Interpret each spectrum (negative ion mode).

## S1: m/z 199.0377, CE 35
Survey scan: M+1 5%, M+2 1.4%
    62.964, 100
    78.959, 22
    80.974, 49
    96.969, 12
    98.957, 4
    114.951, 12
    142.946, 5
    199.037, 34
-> C5H12O6P-; most likely C5H13O6P as [M-H]-. No structure assigned. This scan alone may not settle the call. Retention 2.2 min.
Chance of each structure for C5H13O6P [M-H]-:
- [(2R,3S)-2,3,4-trihydroxypentyl] dihydrogen phosphite, CC(O)C(O)C(O)COP(O)O: 0.09
- OCC(CO)(CO)COP(O)O: 0.03
- something else: 0.88
Peak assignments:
- 78.959 O3P-
- 80.974 H2O3P-
- 96.969 H2O4P-
- 199.037 C5H12O6P- precursor

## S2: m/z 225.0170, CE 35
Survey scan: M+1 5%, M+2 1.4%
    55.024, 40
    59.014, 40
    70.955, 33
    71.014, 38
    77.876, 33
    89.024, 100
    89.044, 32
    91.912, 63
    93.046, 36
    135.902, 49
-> Ion formula probably C6H10O7P-. This scan alone may not settle the call. Much of the strong signal is not assigned to this ion. Retention 2.2 min.

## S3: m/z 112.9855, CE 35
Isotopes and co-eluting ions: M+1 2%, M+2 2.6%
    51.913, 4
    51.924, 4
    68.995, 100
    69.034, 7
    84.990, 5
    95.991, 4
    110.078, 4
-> [M-H]- of C2HF3O2, probably Trifluoroacetic acid, O=C(O)C(F)(F)F. Class: Carboxylic acids and derivatives. Retention 2.1 min.
Chance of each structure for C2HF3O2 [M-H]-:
- Trifluoroacetic acid, O=C(O)C(F)(F)F: 0.81
- something else: 0.19
Peak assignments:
- 68.995 CF3-
- 84.990 CF3O-

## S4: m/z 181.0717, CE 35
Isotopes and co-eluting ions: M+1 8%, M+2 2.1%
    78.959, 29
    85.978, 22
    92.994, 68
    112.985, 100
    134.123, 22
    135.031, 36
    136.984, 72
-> Ion formula probably C6H13O6-. Much of the strong signal is not assigned to this ion. Retention 2.2 min.

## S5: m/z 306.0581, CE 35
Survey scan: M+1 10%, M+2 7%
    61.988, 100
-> Formula candidates: C9H12N3O9- 0.88. Retention 2.1 min.

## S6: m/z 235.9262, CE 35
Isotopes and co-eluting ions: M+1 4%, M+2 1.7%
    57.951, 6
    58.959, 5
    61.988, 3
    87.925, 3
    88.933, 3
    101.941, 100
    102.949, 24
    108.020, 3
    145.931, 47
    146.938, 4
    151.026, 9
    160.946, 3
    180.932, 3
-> Reads as inorganic or metal-containing ion. Retention 2.1 min.

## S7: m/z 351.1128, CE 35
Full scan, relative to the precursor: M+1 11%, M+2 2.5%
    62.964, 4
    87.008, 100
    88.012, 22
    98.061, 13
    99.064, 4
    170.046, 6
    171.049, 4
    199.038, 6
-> C13H20NO10-; most likely C13H21NO10 as [M-H]-. No structure assigned. Class: Organooxygen compounds. What was isolated is the M+1 isotope of that ion. Retention 2.2 min.

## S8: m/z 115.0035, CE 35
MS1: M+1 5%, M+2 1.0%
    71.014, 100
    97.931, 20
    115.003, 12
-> C4H3O4-; most likely C4H4O4 as [M-H]-. No structure assigned. Retention 2.1 min.
Chance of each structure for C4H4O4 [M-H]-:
- Fumaric acid, O=C(O)C=CC(=O)O: 0.34
- something else: 0.66
Peak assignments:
- 71.014 C3H3O2-
- 115.003 C4H3O4- precursor

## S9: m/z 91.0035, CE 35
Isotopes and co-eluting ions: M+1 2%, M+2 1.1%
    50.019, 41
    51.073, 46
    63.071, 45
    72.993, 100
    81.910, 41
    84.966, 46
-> Ion formula probably C2H3O4-. This scan alone may not settle the call. Much of the strong signal is not assigned to this ion. Retention 2.1 min.

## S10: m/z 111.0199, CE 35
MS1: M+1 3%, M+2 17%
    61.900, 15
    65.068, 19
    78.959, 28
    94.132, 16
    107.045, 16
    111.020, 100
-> Ion formula probably C4H3N2O2-. This scan alone may not settle the call. Retention 2.2 min.

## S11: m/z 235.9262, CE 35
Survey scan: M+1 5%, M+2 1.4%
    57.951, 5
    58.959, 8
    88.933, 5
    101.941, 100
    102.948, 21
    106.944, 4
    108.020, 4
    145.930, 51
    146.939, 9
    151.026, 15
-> Reads as inorganic or metal-containing ion. Retention 2.2 min.

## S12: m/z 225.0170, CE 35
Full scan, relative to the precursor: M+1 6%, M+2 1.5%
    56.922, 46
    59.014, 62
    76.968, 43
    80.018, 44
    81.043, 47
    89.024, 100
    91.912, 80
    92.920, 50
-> Ion formula probably C6H10O7P-. This scan alone may not settle the call. Much of the strong signal is not assigned to this ion. Retention 2.1 min.

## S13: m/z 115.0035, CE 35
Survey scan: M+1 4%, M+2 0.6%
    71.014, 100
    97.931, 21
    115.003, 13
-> C4H3O4-; most likely C4H4O4 as [M-H]-. No structure assigned. Retention 2.1 min.
Chance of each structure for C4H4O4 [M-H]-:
- Fumaric acid, O=C(O)C=CC(=O)O: 0.34
- something else: 0.66
Peak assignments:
- 71.014 C3H3O2-
- 115.003 C4H3O4- precursor

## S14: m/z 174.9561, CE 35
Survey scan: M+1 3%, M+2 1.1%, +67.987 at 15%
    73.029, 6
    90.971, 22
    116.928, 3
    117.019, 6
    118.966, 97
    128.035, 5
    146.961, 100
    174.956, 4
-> Likely calcium adduct ion: CaC3H3O6-. Retention 2.2 min.

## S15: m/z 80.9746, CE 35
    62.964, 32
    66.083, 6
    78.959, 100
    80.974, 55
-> The ion is H2O3P-. May be an in-source fragment. Retention 2.1 min.

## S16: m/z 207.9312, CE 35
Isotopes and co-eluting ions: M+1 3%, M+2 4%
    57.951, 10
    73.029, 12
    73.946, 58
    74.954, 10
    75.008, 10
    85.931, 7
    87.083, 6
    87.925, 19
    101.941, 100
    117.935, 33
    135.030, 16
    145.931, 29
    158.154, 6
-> Reads as inorganic or metal-containing ion. Retention 2.2 min.

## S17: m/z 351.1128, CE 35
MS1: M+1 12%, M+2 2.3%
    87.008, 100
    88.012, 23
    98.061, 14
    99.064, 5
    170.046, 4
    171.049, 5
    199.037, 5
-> C13H20NO10-; most likely C13H21NO10 as [M-H]-. No structure assigned. Class: Organooxygen compounds. What was isolated is the M+1 isotope of that ion. Retention 2.1 min.

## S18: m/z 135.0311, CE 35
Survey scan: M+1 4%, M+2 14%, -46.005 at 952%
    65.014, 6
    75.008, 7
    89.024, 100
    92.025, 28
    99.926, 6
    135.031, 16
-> The ion is C5H3N4O-. Retention 2.1 min.

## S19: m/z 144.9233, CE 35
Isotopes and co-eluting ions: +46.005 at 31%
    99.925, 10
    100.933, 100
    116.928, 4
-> Reads as inorganic or metal-containing ion. Retention 2.2 min.

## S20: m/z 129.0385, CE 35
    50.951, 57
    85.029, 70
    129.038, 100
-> Ion formula probably C5H6NO3-. What was isolated is the M+1 isotope of that ion. The spectrum may be mixed. Retention 2.1 min.

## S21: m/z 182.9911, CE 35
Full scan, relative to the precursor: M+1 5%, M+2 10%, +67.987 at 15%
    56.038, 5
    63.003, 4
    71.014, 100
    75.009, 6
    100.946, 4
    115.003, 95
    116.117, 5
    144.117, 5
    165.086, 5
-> C5H4NaO6-; most likely C4H4O4 as [M-H+HCOONa]-. No structure assigned. This ion alone may not settle the call. Retention 2.1 min.
Peak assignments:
- 71.014 C3H3O2-
- 75.009 C2H3O3-
- 115.003 C4H3O4-

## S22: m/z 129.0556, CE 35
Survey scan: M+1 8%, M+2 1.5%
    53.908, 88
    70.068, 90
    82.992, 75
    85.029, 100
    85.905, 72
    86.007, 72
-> The ion is C6H9O3-. This scan alone may not settle the call. Much of the strong signal is not assigned to this ion. Retention 2.2 min.

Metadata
Organism or sample type: Homo sapiens
MS platform: Thermo Fusion Tribrid Orbitrap
Sample: treatment: after FMT-AID; clinical group: ulcerative colitis; material: colon biopsy; sample source: Biopsy; chromatography: Reversed phase; ACQUITY UPLC CSH C18 (100 x 1 mm, 1.7 um)
Study: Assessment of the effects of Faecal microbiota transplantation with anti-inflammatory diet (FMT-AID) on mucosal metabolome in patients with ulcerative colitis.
